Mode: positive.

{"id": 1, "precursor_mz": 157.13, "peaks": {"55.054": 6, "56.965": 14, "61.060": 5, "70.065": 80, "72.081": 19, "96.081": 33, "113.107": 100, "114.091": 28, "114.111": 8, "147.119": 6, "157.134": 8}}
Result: By mass alone: 113.107 C6H13N2+. Retention 16.0 min.

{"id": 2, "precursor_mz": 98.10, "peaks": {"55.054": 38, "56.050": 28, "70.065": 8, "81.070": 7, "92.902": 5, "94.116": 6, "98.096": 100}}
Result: No annotation. Retention 15.8 min.

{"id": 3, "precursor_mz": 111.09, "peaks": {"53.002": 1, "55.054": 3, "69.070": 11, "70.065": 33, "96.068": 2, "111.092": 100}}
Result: By mass alone: 70.065 C4H8N+, 69.070 C5H9+, 55.054 C4H7+. Possible markers: 70.065 (proline immonium). Retention 15.9 min.

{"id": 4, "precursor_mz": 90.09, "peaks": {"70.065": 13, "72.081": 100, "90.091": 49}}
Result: By mass alone: 72.081 C4H10N+. Retention 16.0 min.

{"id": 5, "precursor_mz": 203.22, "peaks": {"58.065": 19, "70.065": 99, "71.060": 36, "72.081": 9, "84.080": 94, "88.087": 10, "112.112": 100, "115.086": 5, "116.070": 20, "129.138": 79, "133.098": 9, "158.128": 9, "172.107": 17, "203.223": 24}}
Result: No annotation. Retention 15.8 min.

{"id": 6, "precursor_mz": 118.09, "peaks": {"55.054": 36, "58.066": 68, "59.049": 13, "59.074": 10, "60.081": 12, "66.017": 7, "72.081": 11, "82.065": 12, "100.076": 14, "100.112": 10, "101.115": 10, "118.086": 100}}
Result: No annotation. Retention 15.9 min.

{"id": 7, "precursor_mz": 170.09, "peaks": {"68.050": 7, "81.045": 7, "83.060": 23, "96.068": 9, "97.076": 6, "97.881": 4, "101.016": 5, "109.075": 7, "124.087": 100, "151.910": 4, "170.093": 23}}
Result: Unknown. Retention 15.8 min.

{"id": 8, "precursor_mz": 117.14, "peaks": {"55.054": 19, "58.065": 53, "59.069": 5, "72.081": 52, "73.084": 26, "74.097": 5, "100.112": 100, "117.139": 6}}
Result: By mass alone: 100.112 C6H14N+, 72.081 C4H10N+, 58.065 C3H8N+. Retention 15.9 min.

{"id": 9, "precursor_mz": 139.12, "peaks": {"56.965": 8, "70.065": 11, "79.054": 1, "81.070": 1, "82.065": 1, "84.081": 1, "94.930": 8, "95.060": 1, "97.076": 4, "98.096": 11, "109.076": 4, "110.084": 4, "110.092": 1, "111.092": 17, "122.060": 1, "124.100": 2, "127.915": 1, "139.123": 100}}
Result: The ion at 70.065 would be the monomer if this is a proton-bound dimer. Retention 15.8 min.

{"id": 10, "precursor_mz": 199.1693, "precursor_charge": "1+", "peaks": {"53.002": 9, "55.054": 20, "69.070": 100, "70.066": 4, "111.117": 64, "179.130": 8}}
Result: By mass alone: 111.117 C8H15+, 69.070 C5H9+, 55.054 C4H7+. Retention 15.7 min.

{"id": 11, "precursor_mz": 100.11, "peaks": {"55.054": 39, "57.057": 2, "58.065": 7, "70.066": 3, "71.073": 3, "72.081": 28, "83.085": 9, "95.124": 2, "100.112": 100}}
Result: By mass alone: 83.085 C6H11+, 72.081 C4H10N+. Retention 15.9 min.

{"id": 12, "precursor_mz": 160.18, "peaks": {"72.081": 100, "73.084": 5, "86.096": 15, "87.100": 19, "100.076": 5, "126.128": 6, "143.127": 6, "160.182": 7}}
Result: By mass alone: 86.096 C5H12N+, 72.081 C4H10N+. Possible markers: 86.096 (leucine or isoleucine immonium). Retention 15.9 min.

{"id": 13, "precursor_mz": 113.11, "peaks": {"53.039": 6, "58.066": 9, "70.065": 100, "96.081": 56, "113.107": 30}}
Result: Unassigned. Retention 15.8 min.

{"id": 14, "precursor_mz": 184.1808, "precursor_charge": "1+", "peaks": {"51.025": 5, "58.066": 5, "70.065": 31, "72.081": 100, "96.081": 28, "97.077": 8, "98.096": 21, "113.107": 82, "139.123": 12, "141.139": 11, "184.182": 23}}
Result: By mass alone: 141.139 C8H17N2+, 113.107 C6H13N2+, 98.096 C6H12N+, 96.081 C6H10N+, 72.081 C4H10N+, 70.065 C4H8N+. Possible markers: 70.065 (proline immonium). Retention 15.7 min.

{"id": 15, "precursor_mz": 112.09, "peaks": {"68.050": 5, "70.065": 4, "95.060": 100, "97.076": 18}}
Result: No annotation. Retention 15.8 min.

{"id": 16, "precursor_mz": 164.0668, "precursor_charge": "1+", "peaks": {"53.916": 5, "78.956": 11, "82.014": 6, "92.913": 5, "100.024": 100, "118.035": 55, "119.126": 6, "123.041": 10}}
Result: Probably not a sample metabolite as such: magnesium adduct ion, MgC6H10N3O+. Estimated probability 0.56. Retention 15.8 min.

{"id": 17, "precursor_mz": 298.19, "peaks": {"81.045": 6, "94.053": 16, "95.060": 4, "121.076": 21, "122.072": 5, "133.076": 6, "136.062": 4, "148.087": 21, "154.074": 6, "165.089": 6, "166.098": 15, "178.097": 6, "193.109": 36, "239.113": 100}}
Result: By mass alone: 166.098 C8H12N3O+, 148.087 C8H10N3+, 133.076 C8H9N2+, 121.076 C7H9N2+, 81.045 C4H5N2+. Retention 15.9 min.

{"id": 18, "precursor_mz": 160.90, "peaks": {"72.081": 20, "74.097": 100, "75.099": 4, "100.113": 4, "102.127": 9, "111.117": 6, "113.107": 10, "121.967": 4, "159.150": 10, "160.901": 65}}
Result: Not annotated. Retention 15.9 min.

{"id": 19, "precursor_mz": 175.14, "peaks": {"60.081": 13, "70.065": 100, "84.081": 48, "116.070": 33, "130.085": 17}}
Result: Unknown. Retention 15.7 min.

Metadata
Organism: Homo sapiens
Instrument: Q Exactive
Material: urine
Clinical group: resistant hypertension patients
Smoking: ExSmoker
Extract: chloroform/methanol/water (1:3:1)
Method: pHILIC, Q Exactive, positive mode MS/MS
Study: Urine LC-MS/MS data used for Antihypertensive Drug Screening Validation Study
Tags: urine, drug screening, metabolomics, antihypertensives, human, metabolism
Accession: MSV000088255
